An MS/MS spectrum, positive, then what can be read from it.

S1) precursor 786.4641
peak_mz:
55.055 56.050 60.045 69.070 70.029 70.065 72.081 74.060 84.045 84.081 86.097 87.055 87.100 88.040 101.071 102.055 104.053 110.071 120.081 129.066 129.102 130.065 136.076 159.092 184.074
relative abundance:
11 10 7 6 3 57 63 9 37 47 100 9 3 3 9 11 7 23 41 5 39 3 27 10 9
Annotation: Ion formula probably C41H64N5O10+. RT = 313 s.
Assigned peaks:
m/z 55.055 C4H7+
m/z 56.050 C3H6N+
m/z 60.045 C2H6NO+
m/z 69.070 C5H9+
m/z 70.065 C4H8N+
m/z 72.081 C4H10N+
m/z 74.060 C3H8NO+
m/z 84.045 C4H6NO+
m/z 84.081 C5H10N+
m/z 86.097 C5H12N+
m/z 87.055 C3H7N2O+
m/z 101.071 C4H9N2O+
m/z 102.055 C4H8NO2+
m/z 110.071 C5H8N3+
m/z 120.081 C8H10N+
m/z 129.066 C5H9N2O2+
m/z 129.102 C6H13N2O+
m/z 136.076 C8H10NO+
m/z 159.092 C10H11N2+
